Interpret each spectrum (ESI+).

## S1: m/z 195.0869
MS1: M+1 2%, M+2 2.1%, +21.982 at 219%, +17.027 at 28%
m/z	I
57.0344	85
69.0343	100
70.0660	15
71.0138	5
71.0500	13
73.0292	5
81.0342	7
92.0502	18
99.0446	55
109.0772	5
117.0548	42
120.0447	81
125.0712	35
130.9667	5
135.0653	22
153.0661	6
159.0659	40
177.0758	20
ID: Neutral losses: H2O to 177.0758, 2 H2O to 159.0659, C2H4O2 to 135.0653. Fragments with one fitting formula: 117.0548 C5H9O3+, 92.0502 C6H6N+, 73.0292 C3H5O2+, 71.0500 C4H7O+, 70.0660 C4H8N+, 57.0344 C3H5O+. Candidate ion formulas, none certain: C8H11N4O2+, score 0.28. RT 5.5 min.

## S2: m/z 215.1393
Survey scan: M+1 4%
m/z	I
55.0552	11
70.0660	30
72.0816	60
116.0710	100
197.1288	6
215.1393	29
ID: [M+H]+ of C10H18N2O3; a weak lead is Valylproline, CC(C)C(N)C(=O)N1CCCC1C(=O)O or something close to it. Class: Carboxylic acids and derivatives. Confidence 0.60. RT 5.5 min.
Candidates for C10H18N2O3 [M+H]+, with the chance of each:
- Valylproline, CC(C)C(N)C(=O)N1CCCC1C(=O)O (60%)
- none of these (40%)
Peak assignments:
- m/z 55.0552 C4H7+
- m/z 70.0660 C4H8N+
- m/z 72.0816 C4H10N+
- m/z 116.0710 C5H10NO2+ (C5H9NO lost)
- m/z 197.1288 C10H17N2O2+ (H2O lost)
- m/z 215.1393 C10H19N2O3+ precursor

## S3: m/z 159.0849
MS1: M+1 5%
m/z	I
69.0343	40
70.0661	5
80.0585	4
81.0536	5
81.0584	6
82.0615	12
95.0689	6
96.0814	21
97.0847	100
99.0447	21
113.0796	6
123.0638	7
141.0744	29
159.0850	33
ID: Tentative composition C7H12NO3+. The selected precursor is its M+1 isotope peak. RT 5.6 min.

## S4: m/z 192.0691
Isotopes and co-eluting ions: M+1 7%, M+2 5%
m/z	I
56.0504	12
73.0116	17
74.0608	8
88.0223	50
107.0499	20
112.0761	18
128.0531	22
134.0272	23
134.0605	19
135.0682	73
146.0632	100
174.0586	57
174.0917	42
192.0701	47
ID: Likely CC(=O)CNC(CCS)C(=O)O (C7H13NO3S, [M+H]+). Class: Carboxylic acids and derivatives. Confidence 0.70. RT 5.7 min.
Candidates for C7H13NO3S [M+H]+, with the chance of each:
- CC(=O)CNC(CCS)C(=O)O (70%)
- CC(C=O)NC(CCS)C(=O)O (8%)
- none of these (22%)
Peak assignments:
- m/z 56.0504 C3H6N+
- m/z 73.0116 C3H5S+
- m/z 74.0608 C3H8NO+
- m/z 88.0223 C3H6NS+
- m/z 107.0499 C7H7O+ (H7NO2S lost)
- m/z 112.0761 C6H10NO+ (CH4O2S lost)
- m/z 128.0531 C6H10NS+ (CH2O2 + H2O lost)
- m/z 134.0272 C4H8NO2S+ (C3H6O lost)
- m/z 146.0632 C6H12NOS+ (CH2O2 lost)
- m/z 174.0586 C7H12NO2S+ (H2O lost)
- m/z 192.0701 C7H14NO3S+ precursor

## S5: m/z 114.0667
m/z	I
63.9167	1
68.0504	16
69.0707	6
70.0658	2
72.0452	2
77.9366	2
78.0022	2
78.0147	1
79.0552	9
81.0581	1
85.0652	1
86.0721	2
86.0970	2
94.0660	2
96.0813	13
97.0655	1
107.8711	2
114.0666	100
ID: Tentative composition C4H8N3O+. This spectrum alone may not be enough to confirm it. The spectrum may be mixed. RT 5.7 min.

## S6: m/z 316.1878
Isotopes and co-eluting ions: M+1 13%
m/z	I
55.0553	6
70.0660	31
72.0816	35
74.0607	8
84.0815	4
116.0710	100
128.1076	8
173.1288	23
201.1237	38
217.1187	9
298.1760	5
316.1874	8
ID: [M+H]+ of C14H25N3O5; a weak lead is Thr-Val-Pro, CC(C)C(NC(=O)C(N)C(C)O)C(=O)N1CCCC1C(=O)O or something close to it. Class: Carboxylic acids and derivatives. Confidence 0.51. RT 5.7 min.
Candidates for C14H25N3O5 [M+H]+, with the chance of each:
- Thr-Val-Pro, CC(C)C(NC(=O)C(N)C(C)O)C(=O)N1CCCC1C(=O)O (24%)
- Val-Thr-Pro, CC(C)C(N)C(=O)NC(C(=O)N1CCCC1C(=O)O)C(C)O (9%)
- none of these (67%)
Peak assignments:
- m/z 55.0553 C4H7+
- m/z 70.0660 C4H8N+
- m/z 72.0816 C4H10N+
- m/z 74.0607 C3H8NO+
- m/z 84.0815 C5H10N+
- m/z 116.0710 C5H10NO2+
- m/z 128.1076 C7H14NO+
- m/z 173.1288 C8H17N2O2+
- m/z 201.1237 C9H17N2O3+
- m/z 217.1187 C9H17N2O4+ (C5H9NO lost)
- m/z 298.1760 C14H24N3O4+ (H2O lost)
- m/z 316.1874 C14H26N3O5+ precursor

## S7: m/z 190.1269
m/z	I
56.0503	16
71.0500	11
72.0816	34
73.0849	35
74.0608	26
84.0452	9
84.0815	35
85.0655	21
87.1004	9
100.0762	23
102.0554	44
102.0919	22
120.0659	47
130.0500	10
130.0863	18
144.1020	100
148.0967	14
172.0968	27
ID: Fragments with one fitting formula: 102.0919 C5H12NO+, 100.0762 C5H10NO+, 85.0655 C5H9O+, 84.0815 C5H10N+, 74.0608 C3H8NO+, 72.0816 C4H10N+, 71.0500 C4H7O+, 56.0503 C3H6N+. The spectrum may be mixed. RT 5.8 min.

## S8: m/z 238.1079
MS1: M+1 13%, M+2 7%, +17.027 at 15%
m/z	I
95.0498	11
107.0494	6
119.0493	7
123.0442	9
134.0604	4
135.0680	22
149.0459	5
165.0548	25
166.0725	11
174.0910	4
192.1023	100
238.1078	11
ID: [M+H]+ of C12H15NO4; a weak lead is 3-(4-hydroxyphenyl)-2-(2-oxopropylamino)propanoic acid, CC(=O)CNC(Cc1ccc(O)cc1)C(=O)O or something close to it. Confidence 0.51. RT 6.0 min.
Candidates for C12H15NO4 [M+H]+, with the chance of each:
- 3-(4-hydroxyphenyl)-2-(2-oxopropylamino)propanoic acid, CC(=O)CNC(Cc1ccc(O)cc1)C(=O)O (37%)
- none of these (63%)
Peak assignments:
- m/z 95.0498 C6H7O+
- m/z 107.0494 C7H7O+
- m/z 119.0493 C8H7O+
- m/z 123.0442 C7H7O2+
- m/z 134.0604 C8H8NO+
- m/z 135.0680 C8H9NO+•
- m/z 165.0548 C9H9O3+ (C3H7NO lost)
- m/z 174.0910 C11H12NO+ (CH2O2 + H2O lost)
- m/z 192.1023 C11H14NO2+ (CH2O2 lost)
- m/z 238.1078 C12H16NO4+ precursor

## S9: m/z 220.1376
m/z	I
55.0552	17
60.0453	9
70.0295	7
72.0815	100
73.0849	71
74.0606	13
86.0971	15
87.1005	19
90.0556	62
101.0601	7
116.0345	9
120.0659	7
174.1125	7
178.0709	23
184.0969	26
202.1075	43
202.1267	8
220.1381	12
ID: [M+H]+ of C9H18N2O4; a weak lead is Leu-Ser, CC(C)CC(N)C(=O)NC(CO)C(=O)O or something close to it. The selected precursor is its M+1 isotope peak. Confidence 0.51. The spectrum may be mixed. RT 6.0 min.

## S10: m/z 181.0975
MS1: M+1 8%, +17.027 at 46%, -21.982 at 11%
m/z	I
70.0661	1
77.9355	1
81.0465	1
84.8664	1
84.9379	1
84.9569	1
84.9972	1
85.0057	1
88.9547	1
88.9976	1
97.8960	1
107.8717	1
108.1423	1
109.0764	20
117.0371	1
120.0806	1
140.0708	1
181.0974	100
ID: Tentative composition C9H13N2O2+. Confidence 0.77. RT 6.0 min.
Peak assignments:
- m/z 70.0661 C4H8N+
- m/z 109.0764 C6H9N2+ (C3H4O2 lost)
- m/z 120.0806 C8H10N+ (CH3NO2 lost)
- m/z 140.0708 C7H10NO2+ (C2H3N lost)
- m/z 181.0974 C9H13N2O2+ precursor

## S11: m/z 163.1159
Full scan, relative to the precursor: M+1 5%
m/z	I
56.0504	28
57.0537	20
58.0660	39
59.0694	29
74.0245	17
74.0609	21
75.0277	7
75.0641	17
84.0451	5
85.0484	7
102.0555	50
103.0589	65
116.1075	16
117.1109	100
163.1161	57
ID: Composition C7H16NO3+; not identified further. The selected precursor is its M+1 isotope peak. RT 6.1 min.

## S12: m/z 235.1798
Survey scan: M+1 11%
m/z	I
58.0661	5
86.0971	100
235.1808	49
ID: Likely formula C14H22N2O ([M+H]+, ion C14H23N2O+). Confidence 0.76. RT 6.2 min.
Peak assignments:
- m/z 58.0661 C3H8N+
- m/z 86.0971 C5H12N+
- m/z 235.1808 C14H23N2O+ precursor

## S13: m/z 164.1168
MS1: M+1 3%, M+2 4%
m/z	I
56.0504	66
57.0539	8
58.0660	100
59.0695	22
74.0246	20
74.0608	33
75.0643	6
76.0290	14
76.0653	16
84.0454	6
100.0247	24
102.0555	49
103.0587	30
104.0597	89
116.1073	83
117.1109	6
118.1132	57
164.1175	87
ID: Fragments with one fitting formula: 116.1073 C6H14NO+, 58.0660 C3H8N+, 56.0504 C3H6N+. RT 6.3 min.

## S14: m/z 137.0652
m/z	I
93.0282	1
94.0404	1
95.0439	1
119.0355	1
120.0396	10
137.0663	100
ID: Composition C5H6N5+; not identified further. The selected precursor is its M+1 isotope peak. RT 6.3 min.

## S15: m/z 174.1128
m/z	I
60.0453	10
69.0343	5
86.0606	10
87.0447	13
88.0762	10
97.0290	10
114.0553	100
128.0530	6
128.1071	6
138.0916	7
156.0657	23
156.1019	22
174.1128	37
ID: Likely formula C8H15NO3 ([M+H]+, ion C8H16NO3+). Confidence 0.82. The spectrum may be mixed. RT 6.3 min.
Candidates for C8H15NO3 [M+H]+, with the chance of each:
- 5-oxo-4-(propan-2-ylamino)pentanoic acid, CC(C)NC(C=O)CCC(=O)O (25%)
- none of these (75%)
Peak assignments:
- m/z 60.0453 C2H6NO+
- m/z 69.0343 C4H5O+
- m/z 86.0606 C4H8NO+ (C4H8O2 lost)
- m/z 87.0447 C4H7O2+ (C4H9NO lost)
- m/z 88.0762 C4H10NO+ (C4H6O2 lost)
- m/z 97.0290 C5H5O2+ (C3H11NO lost)
- m/z 114.0553 C5H8NO2+ (C3H8O lost)
- m/z 128.1071 C7H14NO+ (CH2O2 lost)
- m/z 138.0916 C8H12NO+ (2 H2O lost)
- m/z 156.1019 C8H14NO2+ (H2O lost)
- m/z 174.1128 C8H16NO3+ precursor

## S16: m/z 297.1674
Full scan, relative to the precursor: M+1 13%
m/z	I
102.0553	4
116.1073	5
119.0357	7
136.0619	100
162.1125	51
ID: No annotation. RT 6.4 min.

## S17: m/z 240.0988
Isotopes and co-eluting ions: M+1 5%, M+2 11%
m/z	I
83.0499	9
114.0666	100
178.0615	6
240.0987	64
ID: Fragments with one fitting formula: 83.0499 C5H7O+. Candidate ion formulas, none certain: C10H14N3O4+, score 0.46. RT 6.5 min.

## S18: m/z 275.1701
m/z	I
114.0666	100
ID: Candidate ion formulas, none certain: C11H23N4O4+, score 0.10. RT 6.6 min.

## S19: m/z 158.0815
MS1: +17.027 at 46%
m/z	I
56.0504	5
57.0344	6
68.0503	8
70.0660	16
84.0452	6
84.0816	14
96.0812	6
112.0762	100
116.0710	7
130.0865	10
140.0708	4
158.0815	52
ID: Likely N-acetylproline, CC(=O)N1CCCC1C(=O)O (C7H11NO3, [M+H]+). Confidence 0.77. RT 6.8 min.
Candidates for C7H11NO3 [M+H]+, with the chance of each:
- N-acetylproline, CC(=O)N1CCCC1C(=O)O (77%)
- none of these (23%)
Peak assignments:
- m/z 56.0504 C3H6N+
- m/z 57.0344 C3H5O+
- m/z 68.0503 C4H6N+ (C3H6O3 lost)
- m/z 70.0660 C4H8N+ pyrrolinium (proline/pyrrolidine immonium)
- m/z 84.0452 C4H6NO+ (C3H6O2 lost)
- m/z 84.0816 C5H10N+ (C2H2O3 lost)
- m/z 96.0812 C6H10N+ (CH2O3 lost)
- m/z 112.0762 C6H10NO+ (CH2O2 lost)
- m/z 116.0710 C5H10NO2+ (C2H2O lost)
- m/z 130.0865 C6H12NO2+ (CO lost)
- m/z 140.0708 C7H10NO2+ (H2O lost)
- m/z 158.0815 C7H12NO3+ precursor

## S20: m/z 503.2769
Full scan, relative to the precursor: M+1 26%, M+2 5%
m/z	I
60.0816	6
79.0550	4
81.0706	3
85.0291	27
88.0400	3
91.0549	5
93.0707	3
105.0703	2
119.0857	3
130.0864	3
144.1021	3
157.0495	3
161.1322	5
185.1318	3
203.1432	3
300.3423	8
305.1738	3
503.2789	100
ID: Fragments with one fitting formula: 161.1322 C12H17+, 119.0857 C9H11+, 105.0703 C8H9+, 93.0707 C7H9+, 91.0549 C7H7+, 88.0400 C3H6NO2+, 85.0291 C4H5O2+, 81.0706 C6H9+, 79.0550 C6H7+, 60.0816 C3H10N+. Candidate ion formulas, none certain: C27H39N2O7+, score 0.11. RT 6.9 min.

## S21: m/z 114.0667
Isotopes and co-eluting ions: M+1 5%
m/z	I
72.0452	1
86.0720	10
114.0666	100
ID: [M+H]+ of C4H7N3O; best candidate, uncertain: Creatinine, CN1CC(=O)NC1=N. Confidence 0.59. RT 7.0 min.
Candidates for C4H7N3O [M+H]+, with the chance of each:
- Creatinine, CN1CC(=O)NC1=N (59%)
- none of these (41%)
Peak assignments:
- m/z 72.0452 C3H6NO+ (CH2N2 lost)
- m/z 86.0720 C3H8N3+ (CO lost)
- m/z 114.0666 C4H8N3O+ precursor

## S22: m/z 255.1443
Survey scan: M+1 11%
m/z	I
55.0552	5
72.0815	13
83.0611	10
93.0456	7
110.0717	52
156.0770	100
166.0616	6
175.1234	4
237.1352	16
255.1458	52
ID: [M+H]+ of C11H18N4O3; probably valylhistidine, CC(C)C(N)C(=O)NC(Cc1cnc[nH]1)C(=O)O or a near isomer. Confidence 0.73. RT 7.2 min.
Candidates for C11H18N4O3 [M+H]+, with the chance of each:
- valylhistidine, CC(C)C(N)C(=O)NC(Cc1cnc[nH]1)C(=O)O (73%)
- none of these (27%)
Peak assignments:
- m/z 55.0552 C4H7+
- m/z 72.0815 C4H10N+
- m/z 83.0611 C4H7N2+
- m/z 93.0456 C5H5N2+
- m/z 110.0717 C5H8N3+
- m/z 156.0770 C6H10N3O2+ (C5H9NO lost)
- m/z 166.0616 C7H8N3O2+ (C4H11NO lost)
- m/z 237.1352 C11H17N4O2+ (H2O lost)
- m/z 255.1458 C11H19N4O3+ precursor

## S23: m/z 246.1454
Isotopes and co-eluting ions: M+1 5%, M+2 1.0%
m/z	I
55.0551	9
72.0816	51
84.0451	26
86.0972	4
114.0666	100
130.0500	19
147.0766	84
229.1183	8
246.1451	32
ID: [M+H]+ of C10H19N3O4; a weak lead is H-Val-Gln-OH, CC(C)C(N)C(=O)NC(CCC(N)=O)C(=O)O or something close to it. Class: Carboxylic acids and derivatives. Confidence 0.60. RT 7.3 min.
Candidates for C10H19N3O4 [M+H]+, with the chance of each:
- H-Val-Gln-OH, CC(C)C(N)C(=O)NC(CCC(N)=O)C(=O)O (60%)
- none of these (40%)
Peak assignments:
- m/z 55.0551 C4H7+
- m/z 72.0816 C4H10N+
- m/z 84.0451 C4H6NO+
- m/z 86.0972 C5H12N+
- m/z 114.0666 C4H8N3O+
- m/z 130.0500 C5H8NO3+
- m/z 147.0766 C5H11N2O3+ (C5H9NO lost)
- m/z 229.1183 C10H17N2O4+ (NH3 lost)
- m/z 246.1451 C10H20N3O4+ precursor

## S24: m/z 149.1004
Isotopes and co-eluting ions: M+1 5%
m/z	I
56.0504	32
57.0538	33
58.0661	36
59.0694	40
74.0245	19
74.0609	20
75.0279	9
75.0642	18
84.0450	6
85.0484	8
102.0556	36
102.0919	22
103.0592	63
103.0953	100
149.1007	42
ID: Composition C6H14NO3+; not identified further. The selected precursor is its M+1 isotope peak. RT 7.3 min.

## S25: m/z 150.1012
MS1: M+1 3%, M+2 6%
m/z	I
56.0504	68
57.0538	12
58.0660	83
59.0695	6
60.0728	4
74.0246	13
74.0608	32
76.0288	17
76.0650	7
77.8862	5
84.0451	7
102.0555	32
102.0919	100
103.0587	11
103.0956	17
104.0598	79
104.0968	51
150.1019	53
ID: Neutral losses: CH2O2 to 104.0968, C2H6O to 104.0598. Fragments with one fitting formula: 102.0919 C5H12NO+, 74.0608 C3H8NO+, 58.0660 C3H8N+, 56.0504 C3H6N+. RT 7.5 min.

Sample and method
Source: Homo sapiens
Mass spectrometer: Thermo Q Exactive HF hybrid Orbitrap
Clinical group: peanut allergic
Material: feces
Time: infancy
Sample metadata: chromatography: HILIC; SeQuant ZIC-pHILIC (150 x 2.1 mm,5um); allergic infant: Allergic infant
Data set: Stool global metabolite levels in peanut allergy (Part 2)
